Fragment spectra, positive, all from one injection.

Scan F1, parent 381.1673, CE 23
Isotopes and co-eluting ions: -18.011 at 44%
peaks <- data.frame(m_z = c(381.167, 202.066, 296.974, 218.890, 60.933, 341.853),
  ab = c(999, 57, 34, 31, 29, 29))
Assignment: Ion formula probably C21H26NaO5+. This ion alone may not settle the call. RT 4.8 min.

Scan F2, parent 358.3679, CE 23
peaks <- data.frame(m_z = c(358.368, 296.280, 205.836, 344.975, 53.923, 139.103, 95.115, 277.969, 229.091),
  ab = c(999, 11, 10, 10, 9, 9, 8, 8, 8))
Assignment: Ion formula probably C22H48NO2+. The spectrum may be mixed. RT 4.7 min.

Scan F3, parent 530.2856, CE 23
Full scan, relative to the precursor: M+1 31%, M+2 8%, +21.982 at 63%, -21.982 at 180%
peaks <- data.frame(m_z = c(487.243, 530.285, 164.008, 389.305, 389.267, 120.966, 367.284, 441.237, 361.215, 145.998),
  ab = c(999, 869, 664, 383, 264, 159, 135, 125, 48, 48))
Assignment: Ion C24H46NNaO8P+, likely [M+Na]+ of C24H46NO8P; structure open. Likely class: Glycerophospholipids. (p = 0.79). RT 4.8 min.
Peaks:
145.998 C2H6NNaO3P+
164.008 C2H8NNaO4P+
367.284 C22H39O4+
389.267 C22H38NaO4+
441.237 C21H39NaO6P+
487.243 C22H41NaO8P+
530.285 C24H46NNaO8P+ precursor

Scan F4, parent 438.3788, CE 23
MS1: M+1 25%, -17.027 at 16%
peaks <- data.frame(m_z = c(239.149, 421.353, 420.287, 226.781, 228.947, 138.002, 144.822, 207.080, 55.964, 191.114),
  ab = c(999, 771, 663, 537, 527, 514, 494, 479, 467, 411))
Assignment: Ion formula probably C23H52NO6+. RT 4.8 min.

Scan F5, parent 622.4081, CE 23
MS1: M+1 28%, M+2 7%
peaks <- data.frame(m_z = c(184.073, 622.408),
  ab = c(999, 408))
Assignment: Likely the lipid PC 23:1;O (C31H60NO9P, [M+H]+). (p = 0.82). RT 4.7 min.
Peaks:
184.073 C5H15NO4P+
622.408 C31H61NO9P+ precursor

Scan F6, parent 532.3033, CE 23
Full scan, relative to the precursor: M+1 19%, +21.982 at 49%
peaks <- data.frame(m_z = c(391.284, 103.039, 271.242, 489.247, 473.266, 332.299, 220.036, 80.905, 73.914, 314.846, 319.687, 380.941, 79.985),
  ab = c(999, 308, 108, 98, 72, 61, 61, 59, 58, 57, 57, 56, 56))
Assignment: Ion formula probably C26H47NO8P+. Likely class: Glycerophospholipids. (p = 0.83). RT 4.8 min.
Peaks:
103.039 C4H7O3+
220.036 C7H11NO5P+
271.242 C20H31+
391.284 C24H39O4+
473.266 C24H42O7P+

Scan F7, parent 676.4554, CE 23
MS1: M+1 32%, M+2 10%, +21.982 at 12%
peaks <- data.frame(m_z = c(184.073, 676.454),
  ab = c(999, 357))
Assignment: Ion formula C35H67NO9P+; adduct and structure open. Likely class: Glycerophospholipids. A better scan would help confirm this. (p = 0.96). RT 4.8 min.
Peaks:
184.073 C5H15NO4P+
676.454 C35H67NO9P+ precursor

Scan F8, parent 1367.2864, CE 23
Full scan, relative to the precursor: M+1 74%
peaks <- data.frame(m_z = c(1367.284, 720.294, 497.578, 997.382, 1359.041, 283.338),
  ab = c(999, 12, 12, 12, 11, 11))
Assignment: Ion formula probably C70H56NaO28+. This ion alone may not settle the call. RT 4.7 min.

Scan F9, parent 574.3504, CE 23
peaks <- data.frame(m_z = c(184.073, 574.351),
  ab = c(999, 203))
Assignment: Ion formula probably C29H53NO8P+. RT 4.7 min.
Peaks:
184.073 C5H15NO4P+
574.351 C29H53NO8P+ precursor

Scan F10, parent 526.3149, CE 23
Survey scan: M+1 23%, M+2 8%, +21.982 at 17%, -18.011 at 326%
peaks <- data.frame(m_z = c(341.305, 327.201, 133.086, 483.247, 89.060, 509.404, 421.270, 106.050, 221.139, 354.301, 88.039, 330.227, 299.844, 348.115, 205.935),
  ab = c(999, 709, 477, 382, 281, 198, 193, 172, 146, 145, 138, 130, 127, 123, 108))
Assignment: Likely the lipid LPS 18:0 (C24H48NO9P, [M+H]+). (p = 0.86). RT 4.8 min.
Peaks:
88.039 C3H6NO2+
89.060 C4H9O2+
106.050 C3H8NO3+
133.086 C6H13O3+
221.139 C10H21O5+
330.227 C17H32NO5+
341.305 C21H41O3+
354.301 C21H40NO3+

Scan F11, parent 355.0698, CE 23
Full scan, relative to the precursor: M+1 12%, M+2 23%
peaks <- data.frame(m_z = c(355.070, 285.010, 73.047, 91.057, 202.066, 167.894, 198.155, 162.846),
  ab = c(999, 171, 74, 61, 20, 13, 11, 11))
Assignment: Reads as siloxane background ion. (p = 0.95). RT 4.8 min.

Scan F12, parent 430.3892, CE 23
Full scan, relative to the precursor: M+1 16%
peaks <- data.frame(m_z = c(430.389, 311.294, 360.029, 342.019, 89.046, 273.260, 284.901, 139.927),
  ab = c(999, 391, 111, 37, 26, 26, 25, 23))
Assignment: Ion formula C25H52NO4+; adduct and structure open. A better scan would help confirm this. (p = 0.90). RT 4.8 min.
Peaks:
311.294 C20H39O2+
430.389 C25H52NO4+ precursor

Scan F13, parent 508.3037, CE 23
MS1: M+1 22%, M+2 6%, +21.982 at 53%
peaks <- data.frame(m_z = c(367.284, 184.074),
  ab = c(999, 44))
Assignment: Ion formula probably C24H47NO8P+. Likely class: Glycerophospholipids. (p = 0.78). RT 4.7 min.
Peaks:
184.074 C5H15NO4P+
367.284 C22H39O4+

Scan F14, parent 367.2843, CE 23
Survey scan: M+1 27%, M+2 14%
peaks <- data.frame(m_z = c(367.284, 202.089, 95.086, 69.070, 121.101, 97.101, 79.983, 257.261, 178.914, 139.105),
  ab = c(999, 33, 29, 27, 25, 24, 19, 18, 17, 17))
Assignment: Ion formula probably C22H39O4+. A better scan would help confirm this. (p = 0.83). RT 4.7 min.
Peaks:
69.070 C5H9+
95.086 C7H11+
97.101 C7H13+
121.101 C9H13+
367.284 C22H39O4+ precursor
Candidates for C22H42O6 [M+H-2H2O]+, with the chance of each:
Span 40, CCCCCCCCCCCCCCCC(=O)OCC(O)C1OCC(O)C1O 0.25
something else 0.75

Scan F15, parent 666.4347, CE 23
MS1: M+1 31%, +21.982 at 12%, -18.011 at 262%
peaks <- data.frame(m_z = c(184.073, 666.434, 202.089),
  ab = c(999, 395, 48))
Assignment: Tentatively the lipid PC 25:1;O2 (C33H64NO10P, [M+H]+). (p = 0.57). RT 4.8 min.
Peaks:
184.073 C5H15NO4P+
666.434 C33H65NO10P+ precursor

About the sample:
Source: Homo sapiens
Instrument: Thermo Orbitrap Exploris 240
Study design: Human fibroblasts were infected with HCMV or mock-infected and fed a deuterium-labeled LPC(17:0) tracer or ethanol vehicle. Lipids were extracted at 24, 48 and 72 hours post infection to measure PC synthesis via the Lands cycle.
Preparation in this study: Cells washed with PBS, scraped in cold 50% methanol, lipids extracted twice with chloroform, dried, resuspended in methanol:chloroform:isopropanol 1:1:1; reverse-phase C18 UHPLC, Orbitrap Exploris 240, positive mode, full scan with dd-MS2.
This injection: treatment: mock infection; strain: HFF-hTERT fibroblasts; time: 48 hours post infection; material: cultured fibroblast cells
Project: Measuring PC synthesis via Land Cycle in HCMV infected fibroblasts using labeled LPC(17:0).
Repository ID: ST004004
